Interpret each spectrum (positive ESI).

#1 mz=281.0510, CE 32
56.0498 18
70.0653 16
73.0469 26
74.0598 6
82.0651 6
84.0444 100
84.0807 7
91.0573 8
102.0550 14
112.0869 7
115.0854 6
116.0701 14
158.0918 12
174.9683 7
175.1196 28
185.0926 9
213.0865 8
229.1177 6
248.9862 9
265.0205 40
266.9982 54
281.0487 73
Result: Reads as siloxane background ion. This scan alone may not settle the call. Retention time: 2.9 min.

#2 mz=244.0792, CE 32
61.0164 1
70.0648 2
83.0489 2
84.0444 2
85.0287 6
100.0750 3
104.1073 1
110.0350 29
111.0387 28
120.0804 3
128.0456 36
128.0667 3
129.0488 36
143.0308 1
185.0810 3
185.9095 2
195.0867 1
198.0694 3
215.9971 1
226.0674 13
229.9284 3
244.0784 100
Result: Composition C8H15NNaO6+; not identified further. This scan alone may not settle the call. Retention time: 2.9 min.

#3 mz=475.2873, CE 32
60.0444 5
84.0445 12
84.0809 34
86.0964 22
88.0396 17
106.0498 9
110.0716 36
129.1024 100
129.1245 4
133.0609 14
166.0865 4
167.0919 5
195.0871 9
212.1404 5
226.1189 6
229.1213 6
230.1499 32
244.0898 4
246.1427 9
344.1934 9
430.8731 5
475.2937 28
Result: C20H39N6O7+; most likely C20H38N6O7 as [M+H]+. No structure assigned. This scan alone may not settle the call. Retention time: 2.9 min.
Fragment ions: 344.1934 C14H26N5O5+; 230.1499 C10H20N3O3+; 226.1189 C10H16N3O3+; 212.1404 C10H18N3O2+; 133.0609 C4H9N2O3+; 129.1024 C6H13N2O+; 110.0716 C5H8N3+; 106.0498 C3H8NO3+; 88.0396 C3H6NO2+; 86.0964 C5H12N+; 84.0809 C5H10N+; 84.0445 C4H6NO+; 60.0444 C2H6NO+

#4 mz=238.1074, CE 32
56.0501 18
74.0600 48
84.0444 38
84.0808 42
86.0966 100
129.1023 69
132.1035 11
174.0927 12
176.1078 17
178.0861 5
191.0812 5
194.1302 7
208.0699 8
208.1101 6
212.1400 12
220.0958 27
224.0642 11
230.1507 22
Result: Tentative composition C12H16NO4+. This scan alone may not settle the call. The spectrum may be mixed. Retention time: 2.9 min.
Fragment ions: 178.0861 C10H12NO2+ loss of C2H4O2; 176.1078 C11H14NO+ loss of CH2O3; 86.0966 C5H12N+; 84.0808 C5H10N+; 84.0444 C4H6NO+; 74.0600 C3H8NO+; 56.0501 C3H6N+

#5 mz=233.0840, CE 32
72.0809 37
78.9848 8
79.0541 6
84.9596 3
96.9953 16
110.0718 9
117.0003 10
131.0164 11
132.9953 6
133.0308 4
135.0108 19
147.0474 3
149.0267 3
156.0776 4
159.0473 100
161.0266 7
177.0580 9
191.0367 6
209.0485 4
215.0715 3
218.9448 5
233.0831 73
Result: Tentative composition C10H17O4S+. Retention time: 3.0 min.
Fragment ions: 233.0831 C10H17O4S+ (precursor); 191.0367 C7H11O4S+ loss of C3H6; 177.0580 C7H13O3S+ loss of C3H4O; 161.0266 C6H9O3S+ loss of C4H8O; 159.0473 C7H11O2S+ loss of C3H6O2; 135.0108 C4H7O3S+ loss of C6H10O; 132.9953 C4H5O3S+; 131.0164 C5H7O2S+; 117.0003 C4H5O2S+; 96.9953 CH5O3S+; 79.0541 C6H7+; 78.9848 CH3O2S+

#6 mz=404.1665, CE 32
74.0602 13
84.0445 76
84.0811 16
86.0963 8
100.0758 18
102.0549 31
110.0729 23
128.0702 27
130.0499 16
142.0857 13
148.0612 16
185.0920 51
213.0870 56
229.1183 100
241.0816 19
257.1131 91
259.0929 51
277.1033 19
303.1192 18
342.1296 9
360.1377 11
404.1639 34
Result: C16H26N3O9+; most likely C16H25N3O9 as [M+H]+. No structure assigned. Retention time: 2.9 min.
Fragment ions: 404.1639 C16H26N3O9+ (precursor); 342.1296 C14H20N3O7+ loss of C2H6O2; 303.1192 C12H19N2O7+; 277.1033 C10H17N2O7+; 259.0929 C10H15N2O6+; 257.1131 C11H17N2O5+; 241.0816 C10H13N2O5+; 229.1183 C10H17N2O4+; 213.0870 C9H13N2O4+; 185.0920 C8H13N2O3+; 148.0612 C5H10NO4+; 142.0857 C7H12NO2+; 130.0499 C5H8NO3+; 128.0702 C6H10NO2+; 102.0549 C4H8NO2+; 100.0758 C5H10NO+; 86.0963 C5H12N+; 84.0811 C5H10N+; 84.0445 C4H6NO+; 74.0602 C3H8NO+

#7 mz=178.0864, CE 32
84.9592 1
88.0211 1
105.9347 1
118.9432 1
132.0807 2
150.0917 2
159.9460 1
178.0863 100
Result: Composition C10H12NO2+; not identified further. Retention time: 2.9 min.

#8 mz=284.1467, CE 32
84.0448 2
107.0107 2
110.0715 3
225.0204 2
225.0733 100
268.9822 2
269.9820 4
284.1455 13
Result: C12H23NNaO5+; most likely C12H23NO5 as [M+Na]+. No structure assigned. Retention time: 2.9 min.
Fragment ions: 284.1455 C12H23NNaO5+ (precursor); 225.0733 C9H14NaO5+ loss of C3H9N

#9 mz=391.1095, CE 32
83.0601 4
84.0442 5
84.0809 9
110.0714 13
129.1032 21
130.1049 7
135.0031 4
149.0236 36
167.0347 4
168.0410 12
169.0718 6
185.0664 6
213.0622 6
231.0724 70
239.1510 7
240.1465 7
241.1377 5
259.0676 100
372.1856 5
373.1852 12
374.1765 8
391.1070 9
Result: C13H19N4O10+; most likely C13H18N4O10 as [M+H]+. No structure assigned. Retention time: 3.0 min.
Fragment ions: 391.1070 C13H19N4O10+ (precursor); 259.0676 C8H11N4O6+; 231.0724 C7H11N4O5+; 213.0622 C7H9N4O4+; 169.0718 C6H9N4O2+; 168.0410 C6H6N3O3+; 149.0236 C8H5O3+; 135.0031 C2H3N2O5+; 129.1032 C6H13N2O+; 110.0714 C5H8N3+; 84.0809 C5H10N+; 84.0442 C4H6NO+; 83.0601 C4H7N2+

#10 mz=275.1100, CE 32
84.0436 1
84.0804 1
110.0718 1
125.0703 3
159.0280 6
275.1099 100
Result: Fragments with one fitting formula: 110.0718 C5H8N3+, 84.0804 C5H10N+. Retention time: 3.0 min.

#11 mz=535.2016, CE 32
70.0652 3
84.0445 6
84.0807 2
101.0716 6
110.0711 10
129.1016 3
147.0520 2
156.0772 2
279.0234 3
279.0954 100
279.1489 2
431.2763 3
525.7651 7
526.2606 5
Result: Tentative composition C22H32N4NaO10+. This ion alone may not settle the call. Retention time: 3.0 min.
Fragment ions: 279.0954 C11H16N2NaO5+; 110.0711 C5H8N3+; 101.0716 C4H9N2O+; 84.0445 C4H6NO+

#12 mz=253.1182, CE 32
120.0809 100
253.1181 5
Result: Likely H-Phe-Ser-OH, NC(Cc1ccccc1)C(=O)NC(CO)C(=O)O or a close isomer (C12H16N2O4, [M+H]+). Class: Carboxylic acids and derivatives. Retention time: 2.9 min.
Candidates for C12H16N2O4 [M+H]+, with the chance of each: H-Phe-Ser-OH, NC(Cc1ccccc1)C(=O)NC(CO)C(=O)O: 79%; other: 21%
Fragment ions: 253.1181 C12H17N2O4+ (precursor); 120.0809 C8H10N+

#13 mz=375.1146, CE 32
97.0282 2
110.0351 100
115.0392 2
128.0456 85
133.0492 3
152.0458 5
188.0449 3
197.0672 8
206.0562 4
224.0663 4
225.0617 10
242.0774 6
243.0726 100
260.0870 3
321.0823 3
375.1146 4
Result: [M+H]+ of C13H18N4O9, probably Nc1c(C(=O)NC(CC(=O)O)C(=O)O)ncn1C1OC(CO)C(O)C1O. Class: Purine nucleosides. Retention time: 2.9 min.
Candidates for C13H18N4O9 [M+H]+, with the chance of each: Nc1c(C(=O)NC(CC(=O)O)C(=O)O)ncn1C1OC(CO)C(O)C1O: 74%; other: 26%
Fragment ions: 375.1146 C13H19N4O9+ (precursor); 243.0726 C8H11N4O5+ (piece *n1cnc(C(=O)NC(CC(=O)O)C(=O)O)c1N); 242.0774 C9H12N3O5+ (piece *C(=O)c1ncn(C2OC(CO)C(O)C2O)c1N); 225.0617 C8H9N4O4+; 224.0663 C9H10N3O4+; 197.0672 C7H9N4O3+; 152.0458 C6H6N3O2+; 128.0456 C4H6N3O2+; 110.0351 C4H4N3O+

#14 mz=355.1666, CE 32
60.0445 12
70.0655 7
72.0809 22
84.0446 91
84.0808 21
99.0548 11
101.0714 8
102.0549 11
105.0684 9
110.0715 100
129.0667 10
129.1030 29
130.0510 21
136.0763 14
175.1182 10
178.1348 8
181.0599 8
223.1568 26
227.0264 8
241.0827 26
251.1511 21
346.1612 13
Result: Fragments with one fitting formula: 136.0763 C8H10NO+, 110.0715 C5H8N3+, 102.0549 C4H8NO2+, 101.0714 C4H9N2O+, 84.0808 C5H10N+, 84.0446 C4H6NO+, 72.0809 C4H10N+, 70.0655 C4H8N+, 60.0445 C2H6NO+. The spectrum may be mixed. Retention time: 2.9 min.

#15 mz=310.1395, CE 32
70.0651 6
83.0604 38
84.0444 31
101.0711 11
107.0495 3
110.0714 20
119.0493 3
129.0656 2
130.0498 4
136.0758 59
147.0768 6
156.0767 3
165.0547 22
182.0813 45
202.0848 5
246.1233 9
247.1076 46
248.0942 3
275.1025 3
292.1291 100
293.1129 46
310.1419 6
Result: Likely Gln-Tyr, NC(=O)CCC(N)C(=O)NC(Cc1ccc(O)cc1)C(=O)O or a close isomer (C14H19N3O5, [M+H]+). Class: Carboxylic acids and derivatives. Retention time: 2.8 min.
Candidates for C14H19N3O5 [M+H]+, with the chance of each: Gln-Tyr, NC(=O)CCC(N)C(=O)NC(Cc1ccc(O)cc1)C(=O)O: 72%; other: 28%
Fragment ions: 310.1419 C14H20N3O5+ (precursor); 293.1129 C14H17N2O5+ loss of NH3; 292.1291 C14H18N3O4+ loss of H2O; 247.1076 C13H15N2O3+ loss of CH5NO2; 246.1233 C13H16N3O2+ loss of CH2O2 + H2O; 182.0813 C9H12NO3+; 165.0547 C9H9O3+; 147.0768 C5H11N2O3+; 136.0758 C8H10NO+; 110.0714 C5H8N3+; 101.0711 C4H9N2O+; 84.0444 C4H6NO+; 83.0604 C4H7N2+; 70.0651 C4H8N+

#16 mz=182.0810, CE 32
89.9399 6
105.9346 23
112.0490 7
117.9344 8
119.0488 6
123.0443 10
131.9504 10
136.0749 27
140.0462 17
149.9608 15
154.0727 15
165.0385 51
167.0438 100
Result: Tentative composition C9H12NO3+. The spectrum may be mixed. Retention time: 3.0 min.

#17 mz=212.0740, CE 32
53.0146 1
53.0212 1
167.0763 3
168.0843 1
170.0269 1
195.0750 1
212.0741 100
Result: Tentative composition C10H14NO2S+. Retention time: 3.0 min.
Fragment ions: 212.0741 C10H14NO2S+ (precursor); 170.0269 C7H8NO2S+ loss of C3H6; 168.0843 C9H14NS+ loss of CO2; 167.0763 C9H13NS+•

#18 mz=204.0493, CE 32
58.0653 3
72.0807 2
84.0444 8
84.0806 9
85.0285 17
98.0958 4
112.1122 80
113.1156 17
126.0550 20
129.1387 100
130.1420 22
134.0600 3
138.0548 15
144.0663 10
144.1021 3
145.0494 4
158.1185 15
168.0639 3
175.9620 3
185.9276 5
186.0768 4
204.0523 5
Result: Composition C6H7N5NaO2+; not identified further. This ion alone may not settle the call. Much of the strong signal is not assigned to this ion. Retention time: 3.0 min.

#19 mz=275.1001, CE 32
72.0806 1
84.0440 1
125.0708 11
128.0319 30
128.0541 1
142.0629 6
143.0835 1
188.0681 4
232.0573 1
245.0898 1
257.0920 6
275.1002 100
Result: [M+Na]+ of C12H16N2O4; a weak lead is H-Phe-Ser-OH, NC(Cc1ccccc1)C(=O)NC(CO)C(=O)O or something close to it. Class: Carboxylic acids and derivatives. Retention time: 3.0 min.
Candidates for C12H16N2O4 [M+Na]+, with the chance of each: Ser-phe, NC(CO)C(=O)NC(Cc1ccccc1)C(=O)O: 30%; H-Phe-Ser-OH, NC(Cc1ccccc1)C(=O)NC(CO)C(=O)O: 29%; other: 41%
Fragment ions: 275.1002 C12H16N2NaO4+ (precursor); 245.0898 C11H14N2NaO3+ loss of CH2O; 232.0573 C10H11NNaO4+ loss of C2H5N; 188.0681 C9H11NNaO2+ loss of C3H5NO2; 142.0629 C8H9NNa+; 128.0319 C3H7NNaO3+; 125.0708 C6H9N2O+

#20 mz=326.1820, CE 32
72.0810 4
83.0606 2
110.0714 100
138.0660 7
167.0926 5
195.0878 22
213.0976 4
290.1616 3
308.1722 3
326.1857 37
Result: C14H24N5O4+; most likely C14H23N5O4 as [M+H]+. No structure assigned. Class: Polypeptides. The spectrum may be mixed. Retention time: 2.9 min.
Candidates for C14H23N5O4 [M+H]+, with the chance of each: CC(C)CC(NC(=O)CNC(=O)C(N)Cc1cnc[nH]1)C(=O)O: 6%; CCC(C)C(NC(=O)CNC(=O)C(N)Cc1cnc[nH]1)C(=O)O: 5%; other: 89%
Fragment ions: 326.1857 C14H24N5O4+ (precursor); 213.0976 C8H13N4O3+; 195.0878 C8H11N4O2+; 167.0926 C7H11N4O+; 138.0660 C6H8N3O+; 110.0714 C5H8N3+

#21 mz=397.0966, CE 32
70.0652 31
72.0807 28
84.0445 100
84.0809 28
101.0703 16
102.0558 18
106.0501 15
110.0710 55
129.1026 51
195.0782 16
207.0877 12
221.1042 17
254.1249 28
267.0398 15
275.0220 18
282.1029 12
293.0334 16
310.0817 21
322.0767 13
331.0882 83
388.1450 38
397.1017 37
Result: [M+Na]+ of C13H18N4O9; best candidate, uncertain: Nc1c(C(=O)NC(CC(=O)O)C(=O)O)ncn1C1OC(CO)C(O)C1O. Class: Purine nucleosides. This ion alone may not settle the call. Retention time: 3.0 min.
Fragment ions: 397.1017 C13H18N4NaO9+ (precursor); 331.0882 C11H15N4O8+ loss of C2H3NaO; 293.0334 C5H10N4NaO9+; 221.1042 C10H13N4O2+; 207.0877 C9H11N4O2+; 129.1026 C6H13N2O+; 110.0710 C5H8N3+; 106.0501 C3H8NO3+; 102.0558 C4H8NO2+; 101.0703 C4H9N2O+; 84.0809 C5H10N+; 84.0445 C4H6NO+; 72.0807 C4H10N+; 70.0652 C4H8N+

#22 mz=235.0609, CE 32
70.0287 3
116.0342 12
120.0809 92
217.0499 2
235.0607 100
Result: Fragments with one fitting formula: 116.0342 C4H6NO3+. Retention time: 3.0 min.

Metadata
Organism or sample type: Homo sapiens
Mass spectrometer: Thermo Q Exactive HF-X Orbitrap
Clinical group: normal semen quality
Birth outcome: Not-live birth
Material: seminal plasma
Run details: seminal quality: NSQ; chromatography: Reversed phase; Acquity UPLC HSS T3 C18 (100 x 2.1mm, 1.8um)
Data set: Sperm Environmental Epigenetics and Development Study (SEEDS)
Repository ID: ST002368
